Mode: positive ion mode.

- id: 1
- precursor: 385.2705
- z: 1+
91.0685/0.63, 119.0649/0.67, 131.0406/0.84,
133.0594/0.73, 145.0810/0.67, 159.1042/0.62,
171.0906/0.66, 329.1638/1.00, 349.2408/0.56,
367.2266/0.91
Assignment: Ion formula probably C25H37O3+. This scan alone may not settle the call. Much of the strong signal is not assigned to this ion. Eluted at 15.3 min.

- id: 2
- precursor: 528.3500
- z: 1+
121.0639/0.46 <C8H9O+>, 133.0848/0.76, 165.0895/0.55 <C10H13O2+>,
209.1156/0.16 <C12H17O3+>, 247.2036/0.30 <C17H27O+>, 291.2294/0.55 <C19H31O2+>,
359.2031/0.18 <C18H31O7+>, 385.2709/0.16 <C25H37O3+>, 386.2692/0.16,
387.2770/1.00
Assignment: Ion formula probably C28H50NO8+. The call may need more than this one scan. Confidence 0.57. Eluted at 15.3 min.

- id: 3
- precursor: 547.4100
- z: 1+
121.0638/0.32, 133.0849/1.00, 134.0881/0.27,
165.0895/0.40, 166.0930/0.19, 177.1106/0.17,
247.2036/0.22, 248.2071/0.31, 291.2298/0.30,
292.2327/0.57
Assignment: Low-mass fragments fit 133.0849 C6H13O3+, 121.0638 C8H9O+. Commonly read as 133.0849 (polyethylene glycol unit), though other structures fit. Eluted at 15.4 min.

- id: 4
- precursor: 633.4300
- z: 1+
121.0638/0.50 <C8H9O+>, 133.0848/1.00 <C6H13O3+>, 147.0790/0.23 <C10H11O+>,
149.0948/0.14 <C10H13O+>, 165.0896/0.35 <C10H13O2+>, 177.1104/0.18 <C8H17O4+>,
209.1155/0.14 <C12H17O3+>, 219.0997/0.17 <C13H15O3+>, 247.2036/0.59 <C17H27O+>,
291.2294/0.73 <C19H31O2+>
Assignment: Ion formula probably C32H61N2O10+. Confidence 0.57. Eluted at 15.5 min.
Structure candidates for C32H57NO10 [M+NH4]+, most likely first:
  CCCCCCCCCc1ccc(OCCOCCOCCOCCOCCOCCOCCOCCOC(N)=O)cc1 (in silico), p=0.18
  other, p=0.82

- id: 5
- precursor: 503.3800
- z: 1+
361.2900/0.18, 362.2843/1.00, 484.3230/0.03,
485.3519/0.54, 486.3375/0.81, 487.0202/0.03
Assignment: Ion formula probably C30H51N2O4+. This scan alone may not settle the call. Eluted at 15.7 min.

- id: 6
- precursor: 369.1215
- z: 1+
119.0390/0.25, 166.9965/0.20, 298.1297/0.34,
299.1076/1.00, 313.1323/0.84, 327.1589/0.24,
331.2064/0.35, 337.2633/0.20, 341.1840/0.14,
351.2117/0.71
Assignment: Composition C21H22O4P+; not identified further. This scan alone may not settle the call. Eluted at 15.7 min.

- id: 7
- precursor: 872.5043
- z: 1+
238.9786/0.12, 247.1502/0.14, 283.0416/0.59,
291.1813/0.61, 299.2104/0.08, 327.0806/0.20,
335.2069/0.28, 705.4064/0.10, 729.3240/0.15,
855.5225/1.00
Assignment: Ion formula probably C48H74NO13+. This scan alone may not settle the call. Eluted at 15.7 min.

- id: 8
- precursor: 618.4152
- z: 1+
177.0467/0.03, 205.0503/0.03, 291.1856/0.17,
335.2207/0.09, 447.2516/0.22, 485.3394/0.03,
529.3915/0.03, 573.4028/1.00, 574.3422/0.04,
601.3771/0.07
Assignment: Ion formula probably C32H60NO10+. This scan alone may not settle the call. Eluted at 15.8 min.

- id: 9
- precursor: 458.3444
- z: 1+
121.0638/0.70 <C8H9O+>, 133.0848/0.89, 147.0792/0.10 <C10H11O+>,
165.0895/0.84 <C10H13O2+>, 177.1106/0.14, 209.1154/0.39 <C12H17O3+>,
227.1255/0.10 <C12H19O4+>, 247.2036/0.29 <C17H27O+>, 291.2296/0.43,
315.1774/1.00 <C16H27O6+>
Assignment: [M+NH4]+ of C25H44O6; a weak lead is CCCCCCC(C)(C)c1ccc(OCCOCCOCCOCCOCCO)cc1 or something close to it. Confidence 0.52. Eluted at 15.8 min.
Structure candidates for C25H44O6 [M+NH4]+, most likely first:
  CCCCCCC(C)(C)c1ccc(OCCOCCOCCOCCOCCO)cc1, p=0.26
  CCCCCCCCCc1ccc(OCCOCCOCCOCCOCCO)cc1, p=0.11
  CCCCCC(C)(CC)c1ccc(OCCOCCOCCOCCOCCO)cc1, p=0.04
  CCC(C)CCC(CC)c1ccc(OCCOCCOCCOCCOCCO)cc1, p=0.04
  other, p=0.55

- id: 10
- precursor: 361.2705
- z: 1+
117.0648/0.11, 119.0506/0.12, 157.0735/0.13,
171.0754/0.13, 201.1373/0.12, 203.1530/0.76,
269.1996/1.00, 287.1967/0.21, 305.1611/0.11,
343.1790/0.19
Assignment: Ion formula probably C23H37O3+. This scan alone may not settle the call. Much of the strong signal is not assigned to this ion. Eluted at 15.9 min.

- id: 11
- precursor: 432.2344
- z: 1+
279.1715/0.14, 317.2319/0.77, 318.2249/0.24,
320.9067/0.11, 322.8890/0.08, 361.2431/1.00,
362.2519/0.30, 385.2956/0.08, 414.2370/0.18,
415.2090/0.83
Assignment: Ion formula probably C24H34NO6+. This scan alone may not settle the call. Eluted at 15.9 min.

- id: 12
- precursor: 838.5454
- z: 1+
235.0536/0.08, 249.0251/0.11 <C11H7NO6+•>, 279.0758/0.06,
291.2001/0.15, 305.1833/0.10, 335.2209/0.07,
653.5916/1.00, 778.6210/0.08, 821.5619/0.48,
822.6413/0.06
Assignment: Ion formula probably C42H80NO15+. This scan alone may not settle the call. Confidence 0.85. Eluted at 15.9 min.

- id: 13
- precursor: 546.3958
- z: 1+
121.0639/0.39 <C8H9O+>, 133.0849/1.00, 147.0793/0.14 <C10H11O+>,
149.0948/0.07 <C10H13O+>, 165.0897/0.47 <C10H13O2+>, 177.1107/0.20,
209.1156/0.22 <C12H17O3+>, 247.2038/0.43 <C17H27O+>, 291.2298/0.69 <C19H31O2+>,
403.2293/0.11 <C20H35O8+>
Assignment: [M+NH4]+ of C29H52O8; a weak lead is CCCCCCCCCc1ccc(OCCOCCOCCOCCOCCOCCOCCO)cc1 or something close to it. Confidence 0.51. Eluted at 15.9 min.
Structure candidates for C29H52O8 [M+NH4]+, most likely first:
  CCCCCCCCCc1ccc(OCCOCCOCCOCCOCCOCCOCCO)cc1, p=0.17
  CCCCCCC(C)(C)c1ccc(OCCOCCOCCOCCOCCOCCOCCO)cc1, p=0.17
  other, p=0.66

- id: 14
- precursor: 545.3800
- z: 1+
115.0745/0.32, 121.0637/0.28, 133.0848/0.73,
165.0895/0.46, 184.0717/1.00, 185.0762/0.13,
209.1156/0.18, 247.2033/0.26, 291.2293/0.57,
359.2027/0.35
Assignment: Low-mass fragments fit 133.0848 C6H13O3+, 121.0637 C8H9O+, 115.0745 C6H11O2+. Commonly read as 133.0848 (polyethylene glycol unit), though other structures fit. Eluted at 16.0 min.

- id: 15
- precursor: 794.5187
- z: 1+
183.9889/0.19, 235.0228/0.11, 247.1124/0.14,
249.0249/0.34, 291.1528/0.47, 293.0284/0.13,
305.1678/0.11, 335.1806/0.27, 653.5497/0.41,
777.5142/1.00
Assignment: Composition C40H76NO14+; not identified further. This scan alone may not settle the call. Eluted at 16.1 min.

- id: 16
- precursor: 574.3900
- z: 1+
121.0638/0.52 <C8H9O+>, 133.0848/0.81 <C6H13O3+>, 147.0792/0.20 <C10H11O+>,
165.0896/0.57 <C10H13O2+>, 184.0719/0.21 <C9H12O4+•>, 209.1156/0.24 <C12H17O3+>,
247.2036/0.68 <C17H27O+>, 291.2296/1.00 <C19H31O2+>, 463.2182/0.62,
528.2417/0.37
Assignment: [M+NH4]+ of C30H52O9; best candidate, uncertain: CCCCCCCCCc1ccc(OCCOCCOCCOCCOCCOCCOCCC(=O)O)cc1. Confidence 0.56. Eluted at 16.1 min.
Structure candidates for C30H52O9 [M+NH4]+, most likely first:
  CCCCCCCCCc1ccc(OCCOCCOCCOCCOCCOCCOCCC(=O)O)cc1, p=0.56
  CCCCCCCCCc1ccc(OCCOCCOCCOCCOCCOCCOCC(=O)OC)cc1, p=0.04
  other, p=0.40

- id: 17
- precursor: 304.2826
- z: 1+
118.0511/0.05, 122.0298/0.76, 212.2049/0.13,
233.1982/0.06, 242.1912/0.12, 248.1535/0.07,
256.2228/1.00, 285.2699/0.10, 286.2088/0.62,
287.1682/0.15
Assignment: Composition C17H38NO3+; not identified further. This scan alone may not settle the call. Eluted at 16.2 min.

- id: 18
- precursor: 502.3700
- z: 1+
121.0638/0.58 <C8H9O+>, 133.0848/1.00, 147.0791/0.14 <C10H11O+>,
165.0895/0.76 <C10H13O2+>, 177.1105/0.23, 209.1154/0.29 <C12H17O3+>,
247.2034/0.39 <C17H27O+>, 291.2294/0.71, 359.2031/0.36 <C18H31O7+>,
361.2705/0.32
Assignment: [M+NH4]+ of C27H48O7; a weak lead is CCCCCCCCCc1ccc(OCCOCCOCCOCCOCCOCCO)cc1 or something close to it. Class: Benzene and substituted derivatives. Confidence 0.51. Eluted at 16.2 min.
Structure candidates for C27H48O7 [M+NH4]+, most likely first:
  CCCCCCCCCc1ccc(OCCOCCOCCOCCOCCOCCO)cc1, p=0.37
  CCCCCCC(C)(C)c1ccc(OCCOCCOCCOCCOCCOCCO)cc1, p=0.29
  CCC(C)CCC(CC)c1ccc(OCCOCCOCCOCCOCCOCCO)cc1, p=0.04
  other, p=0.30

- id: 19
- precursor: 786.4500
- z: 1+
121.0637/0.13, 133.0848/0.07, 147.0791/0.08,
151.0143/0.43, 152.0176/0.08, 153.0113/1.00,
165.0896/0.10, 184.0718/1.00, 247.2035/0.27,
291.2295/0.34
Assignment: Low-mass fragments fit 133.0848 C6H13O3+, 121.0637 C8H9O+. Eluted at 16.2 min.

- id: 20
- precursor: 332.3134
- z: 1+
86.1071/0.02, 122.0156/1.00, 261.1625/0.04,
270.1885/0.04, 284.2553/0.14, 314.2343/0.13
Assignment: Ion formula probably C19H42NO3+. This scan alone may not settle the call. Eluted at 16.3 min.

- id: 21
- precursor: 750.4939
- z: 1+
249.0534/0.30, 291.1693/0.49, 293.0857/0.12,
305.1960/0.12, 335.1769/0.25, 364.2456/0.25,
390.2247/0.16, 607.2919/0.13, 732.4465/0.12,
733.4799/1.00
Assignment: Composition C38H72NO13+; not identified further. This scan alone may not settle the call. Eluted at 16.3 min.

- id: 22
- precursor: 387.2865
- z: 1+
91.0536/0.46 <C7H7+>, 93.0692/0.54 <C7H9+>, 95.0849/0.51 <C7H11+>,
105.0690/0.36 <C8H9+>, 107.0847/0.36 <C8H11+>, 119.0847/0.42 <C9H11+>,
131.0845/0.33 <C10H11+>, 133.1002/0.30 <C10H13+>, 351.2029/1.00,
387.2852/0.47 <C25H39O3+ precursor>
Assignment: Composition C25H39O3+; not identified further. Confidence 0.99. Eluted at 16.3 min.

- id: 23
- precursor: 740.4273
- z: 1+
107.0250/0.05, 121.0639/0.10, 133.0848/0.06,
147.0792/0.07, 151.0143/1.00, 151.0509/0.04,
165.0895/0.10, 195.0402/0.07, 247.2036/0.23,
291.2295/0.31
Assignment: Low-mass fragments fit 133.0848 C6H13O3+, 121.0639 C8H9O+. Candidate ion formulas, none certain: C35H67NO13P+ 0.24; C40H63NNaO10+ 0.08. Eluted at 16.3 min.

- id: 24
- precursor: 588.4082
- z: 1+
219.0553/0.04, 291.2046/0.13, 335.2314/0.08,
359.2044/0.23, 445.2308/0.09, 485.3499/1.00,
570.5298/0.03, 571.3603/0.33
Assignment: Ion formula probably C31H58NO9+. This scan alone may not settle the call. Eluted at 16.4 min.

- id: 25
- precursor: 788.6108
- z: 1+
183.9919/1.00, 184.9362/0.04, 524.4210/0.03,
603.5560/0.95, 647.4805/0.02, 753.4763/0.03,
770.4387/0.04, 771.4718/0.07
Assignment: Ion formula probably C44H87NO8P+. This scan alone may not settle the call. Eluted at 16.4 min.

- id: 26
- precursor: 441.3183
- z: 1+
121.0638/1.00 <C8H9O+>, 133.0848/0.77, 135.0792/0.09 <C9H11O+>,
147.0791/0.21 <C10H11O+>, 149.0949/0.11 <C10H13O+>, 165.0896/0.76 <C10H13O2+>,
209.1155/0.19 <C12H17O3+>, 247.2036/0.37 <C17H27O+>, 291.2297/0.34 <C19H31O2+>,
315.1776/0.13 <C16H27O6+>
Assignment: [M+H]+ of C25H44O6; a weak lead is CCCCCCCCCc1ccc(OCCOCCOCCOCCOCCO)cc1 or something close to it. Class: Phenol ethers. Confidence 0.52. Eluted at 16.5 min.
Structure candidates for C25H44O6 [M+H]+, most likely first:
  CCCCCCCCCc1ccc(OCCOCCOCCOCCOCCO)cc1, p=0.11
  CCCCCCC(C)(C)c1ccc(OCCOCCOCCOCCOCCO)cc1, p=0.09
  CCC(C)CCC(CC)c1ccc(OCCOCCOCCOCCOCCO)cc1, p=0.04
  other, p=0.76

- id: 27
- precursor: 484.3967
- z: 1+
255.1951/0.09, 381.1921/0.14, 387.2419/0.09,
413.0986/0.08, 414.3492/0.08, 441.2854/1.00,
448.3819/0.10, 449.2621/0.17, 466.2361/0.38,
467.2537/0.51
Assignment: Ion formula probably C28H54NO5+. This scan alone may not settle the call. Much of the strong signal is not assigned to this ion. Eluted at 16.5 min.

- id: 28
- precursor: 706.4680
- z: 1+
184.0143/0.10, 235.0653/0.13, 247.1497/0.08,
249.0616/0.25 <C12H11NO5+•>, 291.1863/0.41, 293.0580/0.11,
305.1977/0.08, 335.2255/0.27, 563.2986/0.18,
689.4673/1.00 <C36H67NO11+•>
Assignment: Ion formula probably C36H68NO12+. This scan alone may not settle the call. Confidence 0.87. Eluted at 16.6 min.

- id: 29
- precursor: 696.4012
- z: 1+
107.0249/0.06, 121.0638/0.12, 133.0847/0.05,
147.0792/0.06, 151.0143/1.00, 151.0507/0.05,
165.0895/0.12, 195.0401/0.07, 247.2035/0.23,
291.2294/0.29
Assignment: Low-mass fragments fit 133.0847 C6H13O3+, 121.0638 C8H9O+. Candidate ion formulas, none certain: C33H63NO12P+ 0.22. Eluted at 16.6 min.

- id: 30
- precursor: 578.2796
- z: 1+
95.0849/0.04 <C7H11+>, 120.9652/0.76, 145.9966/0.04 <C2H6NNaO3P+>,
164.0071/0.85 <C2H8NNaO4P+>, 176.9910/0.04 <C3H7NaO5P+>, 222.9963/0.08 <C4H9NaO7P+>,
415.2812/0.60 <C26H39O4+>, 437.2630/1.00, 489.2341/0.43 <C25H39NaO6P+ (C3H7NO2 lost)>,
535.2392/0.28 <C26H41NaO8P+ (C2H5N lost)>
Assignment: Ion formula probably C28H46NNaO8P+. Eluted at 16.7 min.

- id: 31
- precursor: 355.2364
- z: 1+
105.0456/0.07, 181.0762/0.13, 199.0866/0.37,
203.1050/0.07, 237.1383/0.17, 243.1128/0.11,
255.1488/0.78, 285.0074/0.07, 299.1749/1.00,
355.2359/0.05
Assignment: Probably not a sample metabolite as such: calcium adduct ion, CaC18H37NO3+. Confidence 0.71. Eluted at 16.7 min.

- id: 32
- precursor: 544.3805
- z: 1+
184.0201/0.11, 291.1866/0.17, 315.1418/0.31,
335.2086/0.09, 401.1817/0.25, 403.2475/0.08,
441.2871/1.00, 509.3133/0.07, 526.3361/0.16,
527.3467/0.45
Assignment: Ion formula probably C29H54NO8+. This scan alone may not settle the call. Eluted at 16.8 min.

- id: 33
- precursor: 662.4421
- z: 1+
103.0383/0.38 <C4H7O3+>, 117.0538/1.00 <C5H9O3+>, 121.0639/0.18 <C8H9O+>,
133.0849/0.14 <C6H13O3+>, 147.0793/0.12 <C10H11O+>, 161.0796/0.16 <C7H13O4+>,
165.0897/0.22 <C10H13O2+>, 247.2038/0.34 <C17H27O+>, 291.2298/0.49 <C19H31O2+>,
305.2451/0.11 <C20H33O2+>
Assignment: [M+NH4]+ of C34H60O11; a weak lead is CCCCCCCCCc1ccc(OCCOCCOCCOCCOCCOCCOCCOCCOCC(=O)OC)cc1 or something close to it. Confidence 0.52. Eluted at 16.9 min.
Structure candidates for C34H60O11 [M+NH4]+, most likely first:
  CCCCCCCCCc1ccc(OCCOCCOCCOCCOCCOCCOCCOCCOCC(=O)OC)cc1, p=0.41
  CCCCCCCCCc1ccc(OCCOCCOCCOCCOCCOCCOCCOCCOCCC(=O)O)cc1, p=0.17
  other, p=0.42

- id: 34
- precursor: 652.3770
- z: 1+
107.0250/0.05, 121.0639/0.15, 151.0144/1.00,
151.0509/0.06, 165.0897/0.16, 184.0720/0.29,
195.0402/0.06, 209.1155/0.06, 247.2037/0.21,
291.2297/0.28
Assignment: Candidate ion formulas, none certain: C31H59NO11P+ 0.71; C36H55NNaO8+ 0.09. If C31H59NO11P+: main product ions: 291.2297 C19H31O2+, 247.2037 C17H27O+, 209.1155 C12H17O3+, 195.0402 C6H12O5P+, 184.0720 C5H15NO4P+, 165.0897 C10H13O2+, 151.0509 C5H12O3P+, 151.0144 C4H8O4P+, 121.0639 C8H9O+. Eluted at 16.9 min.

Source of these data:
Species: Homo sapiens
Instrument: LTQ Orbitrap Velos
Preparation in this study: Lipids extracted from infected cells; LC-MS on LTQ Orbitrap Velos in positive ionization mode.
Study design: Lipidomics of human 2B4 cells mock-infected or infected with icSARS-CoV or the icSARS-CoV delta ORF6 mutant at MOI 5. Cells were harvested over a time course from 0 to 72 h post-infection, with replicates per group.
Treatment: icSARS-CoV delta ORF6 mutant infection
Material: cells
Strain: 2B4
Time: 72 h post-infection
Dose: MOI 5
Method: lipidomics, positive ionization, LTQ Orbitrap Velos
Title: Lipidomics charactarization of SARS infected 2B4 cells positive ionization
Tags: proteomics
